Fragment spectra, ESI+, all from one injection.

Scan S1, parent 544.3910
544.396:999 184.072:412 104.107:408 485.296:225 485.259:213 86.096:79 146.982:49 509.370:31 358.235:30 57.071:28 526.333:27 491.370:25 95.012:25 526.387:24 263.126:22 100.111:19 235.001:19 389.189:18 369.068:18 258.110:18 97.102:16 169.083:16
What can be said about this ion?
By mass alone: 104.107 C5H14NO+, 86.096 C5H12N+, 57.071 C4H9+. Often a marker: 104.107 (choline); isomers are possible.

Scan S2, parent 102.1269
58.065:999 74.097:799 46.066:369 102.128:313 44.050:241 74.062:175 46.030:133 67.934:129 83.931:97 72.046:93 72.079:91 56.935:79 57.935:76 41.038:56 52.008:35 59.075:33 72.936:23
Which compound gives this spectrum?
[M+H]+ of C6H15N, probably Triethylamine, CCN(CC)CC. Class: Organonitrogen compounds. Estimated probability 0.78.
Structure candidates for C6H15N [M+H]+, most likely first: Triethylamine, CCN(CC)CC (0.78) | something else (0.22)
Assigned peaks: m/z 41.038 C3H5+ (C3H11N lost) | m/z 44.050 C2H6N+ (C4H10 lost) | m/z 46.066 C2H8N+ (C4H8 lost) | m/z 58.065 C3H8N+ (C3H8 lost) | m/z 74.097 C4H12N+ (C2H4 lost) | m/z 102.128 precursor

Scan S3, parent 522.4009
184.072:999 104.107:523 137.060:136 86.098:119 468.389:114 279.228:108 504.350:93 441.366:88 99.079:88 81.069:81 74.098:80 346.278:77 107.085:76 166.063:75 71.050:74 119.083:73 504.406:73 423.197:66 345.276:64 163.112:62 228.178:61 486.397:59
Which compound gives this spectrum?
By mass alone: 107.085 C8H11+, 104.107 C5H14NO+, 81.069 C6H9+, 71.050 C4H7O+. Often a marker: 104.107 (choline); isomers are possible.

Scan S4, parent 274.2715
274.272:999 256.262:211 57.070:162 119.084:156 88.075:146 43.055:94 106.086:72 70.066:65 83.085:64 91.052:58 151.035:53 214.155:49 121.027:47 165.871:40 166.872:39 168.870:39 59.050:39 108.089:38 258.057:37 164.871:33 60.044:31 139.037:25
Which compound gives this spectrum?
Mass differences fit H2O to 256.262. By mass alone: 106.086 C4H12NO2+, 70.066 C4H8N+, 60.044 C2H6NO+, 59.050 C3H7O+, 57.070 C4H9+, 43.055 C3H7+. Often a marker: 70.066 (proline immonium); isomers are possible.

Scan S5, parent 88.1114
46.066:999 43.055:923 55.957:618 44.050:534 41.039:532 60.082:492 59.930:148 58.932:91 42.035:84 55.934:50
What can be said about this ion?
Ion C5H14N+, likely [M+H]+ of C5H13N; structure open. Estimated probability 0.85.
Assigned peaks: m/z 41.039 C3H5+ (C2H9N lost) | m/z 43.055 C3H7+ (C2H7N lost) | m/z 44.050 C2H6N+ (C3H8 lost) | m/z 46.066 C2H8N+ (C3H6 lost)

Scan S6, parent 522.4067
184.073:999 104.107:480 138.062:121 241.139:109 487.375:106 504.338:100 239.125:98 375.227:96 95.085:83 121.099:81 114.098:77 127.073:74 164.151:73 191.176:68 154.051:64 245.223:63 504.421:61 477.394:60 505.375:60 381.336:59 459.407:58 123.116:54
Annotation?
By mass alone: 123.116 C9H15+, 104.107 C5H14NO+, 95.085 C7H11+. Often a marker: 104.107 (choline); isomers are possible.

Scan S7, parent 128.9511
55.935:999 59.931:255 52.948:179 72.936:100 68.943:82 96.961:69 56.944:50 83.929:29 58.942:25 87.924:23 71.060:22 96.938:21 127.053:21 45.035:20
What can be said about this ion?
Reads as inorganic or metal-containing ion. Estimated probability 0.80.

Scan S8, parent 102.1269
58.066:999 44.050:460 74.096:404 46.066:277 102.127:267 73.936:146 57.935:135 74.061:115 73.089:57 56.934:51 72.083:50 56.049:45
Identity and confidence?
[M+H]+ of C6H15N, probably Triethylamine, CCN(CC)CC. Class: Organonitrogen compounds. Estimated probability 0.79.
Structure candidates for C6H15N [M+H]+, most likely first: Triethylamine, CCN(CC)CC (0.79) | something else (0.21)
Assigned peaks: m/z 44.050 C2H6N+ (C4H10 lost) | m/z 46.066 C2H8N+ (C4H8 lost) | m/z 58.066 C3H8N+ (C3H8 lost) | m/z 74.096 C4H12N+ (C2H4 lost) | m/z 102.127 precursor

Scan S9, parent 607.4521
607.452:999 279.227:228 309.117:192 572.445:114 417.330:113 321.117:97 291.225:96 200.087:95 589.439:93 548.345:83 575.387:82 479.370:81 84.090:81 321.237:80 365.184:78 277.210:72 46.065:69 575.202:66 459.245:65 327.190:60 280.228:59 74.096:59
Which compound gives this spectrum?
Mass differences fit H2O to 589.439. By mass alone: 74.096 C4H12N+, 46.065 C2H8N+.

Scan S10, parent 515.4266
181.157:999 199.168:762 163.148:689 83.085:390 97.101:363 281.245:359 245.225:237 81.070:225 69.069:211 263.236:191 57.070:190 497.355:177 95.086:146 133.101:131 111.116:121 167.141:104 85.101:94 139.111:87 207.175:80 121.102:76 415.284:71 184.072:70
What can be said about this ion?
By mass alone: 163.148 C12H19+, 133.101 C10H13+, 121.102 C9H13+, 111.116 C8H15+, 97.101 C7H13+, 95.086 C7H11+, 85.101 C6H13+, 83.085 C6H11+, 81.070 C6H9+, 69.069 C5H9+, 57.070 C4H9+.

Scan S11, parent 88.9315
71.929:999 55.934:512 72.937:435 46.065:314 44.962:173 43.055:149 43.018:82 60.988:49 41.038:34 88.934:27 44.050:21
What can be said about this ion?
Reads as iron adduct ion (FeHO2+). Estimated probability 0.97.

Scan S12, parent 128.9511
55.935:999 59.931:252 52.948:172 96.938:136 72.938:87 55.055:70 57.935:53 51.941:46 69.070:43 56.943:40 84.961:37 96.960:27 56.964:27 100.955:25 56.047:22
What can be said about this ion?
Reads as inorganic or metal-containing ion. Estimated probability 0.80.

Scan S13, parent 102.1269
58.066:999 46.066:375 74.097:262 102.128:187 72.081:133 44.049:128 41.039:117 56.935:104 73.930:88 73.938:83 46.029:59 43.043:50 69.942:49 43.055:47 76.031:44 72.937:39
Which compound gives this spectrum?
[M+H]+ of C6H15N, probably Triethylamine, CCN(CC)CC. Class: Organonitrogen compounds. Estimated probability 0.79.
Structure candidates for C6H15N [M+H]+, most likely first: Triethylamine, CCN(CC)CC (0.79) | something else (0.21)
Assigned peaks: m/z 41.039 C3H5+ (C3H11N lost) | m/z 43.055 C3H7+ (C3H9N lost) | m/z 44.049 C2H6N+ (C4H10 lost) | m/z 46.066 C2H8N+ (C4H8 lost) | m/z 58.066 C3H8N+ (C3H8 lost) | m/z 72.081 C4H10N+ (C2H6 lost) | m/z 74.097 C4H12N+ (C2H4 lost) | m/z 102.128 precursor

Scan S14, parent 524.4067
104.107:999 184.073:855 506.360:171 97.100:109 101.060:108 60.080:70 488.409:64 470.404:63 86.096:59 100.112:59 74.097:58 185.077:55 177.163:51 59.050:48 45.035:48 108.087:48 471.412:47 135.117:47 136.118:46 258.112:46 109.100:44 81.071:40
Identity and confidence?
Likely the lipid LPC O-19:0 (C27H58NO6P, [M+H]+). Estimated probability 0.76.
Assigned peaks: m/z 45.035 C2H5O+ | m/z 59.050 C3H7O+ | m/z 60.080 C3H10N+ | m/z 74.097 C4H12N+ | m/z 86.096 C5H12N+ | m/z 100.112 C6H14N+ | m/z 101.060 C5H9O2+ | m/z 104.107 C5H14NO+ | m/z 109.100 C8H13+ | m/z 135.117 C10H15+ | m/z 177.163 C13H21+ | m/z 184.073 C5H15NO4P+

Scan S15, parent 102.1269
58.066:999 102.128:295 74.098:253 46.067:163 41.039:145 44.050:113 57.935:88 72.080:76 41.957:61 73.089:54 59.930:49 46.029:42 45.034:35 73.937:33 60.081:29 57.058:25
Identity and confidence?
[M+H]+ of C6H15N, probably Triethylamine, CCN(CC)CC. Class: Organonitrogen compounds. Estimated probability 0.79.
Structure candidates for C6H15N [M+H]+, most likely first: Triethylamine, CCN(CC)CC (0.79) | something else (0.21)
Assigned peaks: m/z 41.039 C3H5+ (C3H11N lost) | m/z 44.050 C2H6N+ (C4H10 lost) | m/z 58.066 C3H8N+ (C3H8 lost) | m/z 72.080 C4H10N+ (C2H6 lost) | m/z 102.128 precursor

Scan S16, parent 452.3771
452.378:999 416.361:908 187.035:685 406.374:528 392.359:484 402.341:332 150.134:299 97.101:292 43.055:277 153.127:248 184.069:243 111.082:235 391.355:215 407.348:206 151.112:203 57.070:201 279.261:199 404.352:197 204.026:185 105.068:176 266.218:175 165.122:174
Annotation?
By mass alone: 97.101 C7H13+, 57.070 C4H9+, 43.055 C3H7+.

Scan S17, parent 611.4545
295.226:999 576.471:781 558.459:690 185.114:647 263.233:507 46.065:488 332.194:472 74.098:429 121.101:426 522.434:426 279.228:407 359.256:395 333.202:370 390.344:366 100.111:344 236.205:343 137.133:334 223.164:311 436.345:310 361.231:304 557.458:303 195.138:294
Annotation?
By mass alone: 137.133 C10H17+, 121.101 C9H13+, 100.111 C6H14N+, 46.065 C2H8N+.

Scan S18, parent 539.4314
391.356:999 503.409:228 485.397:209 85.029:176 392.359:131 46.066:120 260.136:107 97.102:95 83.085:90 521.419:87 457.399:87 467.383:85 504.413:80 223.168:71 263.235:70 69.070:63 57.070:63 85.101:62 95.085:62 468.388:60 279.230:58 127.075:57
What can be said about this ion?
Ion C32H59O6+, likely [M+H]+ of C32H58O6; structure open. Estimated probability 0.80.
Assigned peaks: m/z 57.070 C4H9+ | m/z 69.070 C5H9+ | m/z 83.085 C6H11+ | m/z 85.029 C4H5O2+ | m/z 85.101 C6H13+ | m/z 95.085 C7H11+ | m/z 97.102 C7H13+ | m/z 127.075 C7H11O2+ | m/z 223.168 C14H23O2+ | m/z 263.235 C18H31O+ | m/z 279.230 C18H31O2+ | m/z 391.356 C26H47O2+ (C6H12O4 lost) | m/z 485.397 C32H53O3+ (3 H2O lost) | m/z 503.409 C32H55O4+ (2 H2O lost) | m/z 521.419 C32H57O5+ (H2O lost)

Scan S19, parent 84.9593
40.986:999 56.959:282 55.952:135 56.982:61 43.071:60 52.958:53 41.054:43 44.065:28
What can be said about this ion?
Reads as inorganic or metal-containing ion. Estimated probability 0.80.

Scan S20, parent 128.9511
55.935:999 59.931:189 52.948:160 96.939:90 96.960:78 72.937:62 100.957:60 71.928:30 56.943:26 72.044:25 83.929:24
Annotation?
Reads as inorganic or metal-containing ion. Estimated probability 0.80.

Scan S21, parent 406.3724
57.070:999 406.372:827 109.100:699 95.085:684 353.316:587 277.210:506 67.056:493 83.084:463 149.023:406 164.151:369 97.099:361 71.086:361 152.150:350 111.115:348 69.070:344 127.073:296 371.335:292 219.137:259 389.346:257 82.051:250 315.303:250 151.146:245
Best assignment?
Mass differences fit NH3 to 389.346, H2O + NH3 to 371.335. By mass alone: 83.084 C6H11+, 71.086 C5H11+, 69.070 C5H9+, 57.070 C4H9+.

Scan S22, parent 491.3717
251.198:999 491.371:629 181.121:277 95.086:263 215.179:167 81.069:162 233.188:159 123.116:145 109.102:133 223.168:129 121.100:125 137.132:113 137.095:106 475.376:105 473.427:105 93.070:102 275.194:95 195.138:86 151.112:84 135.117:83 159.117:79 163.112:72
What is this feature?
Ion formula probably C30H51O5+.

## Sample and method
Source: Homo sapiens
Mass spectrometer: 6545 Q-TOF LC/MS
Study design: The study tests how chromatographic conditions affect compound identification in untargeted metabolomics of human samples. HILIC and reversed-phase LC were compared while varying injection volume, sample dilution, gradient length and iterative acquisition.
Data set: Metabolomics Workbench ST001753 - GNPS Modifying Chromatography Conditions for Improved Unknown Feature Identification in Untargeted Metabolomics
Keywords: GNPS
